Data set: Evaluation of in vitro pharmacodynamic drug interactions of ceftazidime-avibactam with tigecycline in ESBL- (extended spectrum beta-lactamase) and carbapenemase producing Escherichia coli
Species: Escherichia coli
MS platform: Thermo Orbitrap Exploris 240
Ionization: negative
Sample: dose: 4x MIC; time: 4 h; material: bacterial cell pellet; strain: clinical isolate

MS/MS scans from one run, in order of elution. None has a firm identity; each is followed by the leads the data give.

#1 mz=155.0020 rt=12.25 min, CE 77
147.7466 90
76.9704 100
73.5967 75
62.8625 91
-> Ion formula probably C3H7O5S-. A better scan would help confirm this.

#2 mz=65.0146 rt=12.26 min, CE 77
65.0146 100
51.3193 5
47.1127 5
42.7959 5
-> Ion formula C3HN2-; adduct and structure open. A better scan would help confirm this.

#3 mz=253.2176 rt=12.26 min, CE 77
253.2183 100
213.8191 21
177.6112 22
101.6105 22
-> Ion formula C16H29O2-; adduct and structure open. A better scan would help confirm this.

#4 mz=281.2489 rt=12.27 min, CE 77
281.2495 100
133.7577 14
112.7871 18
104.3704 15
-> Ion formula C18H33O2-; adduct and structure open. A better scan would help confirm this.

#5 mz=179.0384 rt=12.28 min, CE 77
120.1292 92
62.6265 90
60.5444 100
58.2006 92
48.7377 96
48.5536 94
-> Reads as inorganic or metal-containing ion. A better scan would help confirm this. Confidence 0.78.

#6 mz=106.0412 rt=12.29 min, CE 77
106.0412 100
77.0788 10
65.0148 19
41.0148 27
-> Ion C5H4N3-, likely [M-H]- of C5H5N3; structure open. Confidence 0.90.

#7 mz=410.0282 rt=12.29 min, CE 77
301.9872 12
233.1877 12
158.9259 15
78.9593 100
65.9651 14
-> [M-H]- of C10H15N5O9P2; probably 2'-deoxyadenosine 5'-diphosphate, Nc1ncnc2c1ncn2C1CC(O)C(COP(=O)(O)OP(=O)(O)O)O1 or a near isomer. Confidence 0.90.
Chance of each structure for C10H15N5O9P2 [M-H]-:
2'-deoxyadenosine 5'-diphosphate, Nc1ncnc2c1ncn2C1CC(O)C(COP(=O)(O)OP(=O)(O)O)O1 0.48
Nc1ncnc2c1ncn2C1CC(OP(=O)(O)OP(=O)(O)O)C(CO)O1 0.08
Nc1ncnc2c1ncn2C1OC(COP(=O)(O)OP(=O)(O)O)CC1O 0.05
CC1OC(n2cnc3c(N)ncnc32)C(O)C1OP(=O)(O)OP(=O)(O)O 0.03
none of these 0.36

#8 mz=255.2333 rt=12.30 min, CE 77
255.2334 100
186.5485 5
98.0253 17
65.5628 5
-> Ion formula C16H31O2-; adduct and structure open. A better scan would help confirm this.
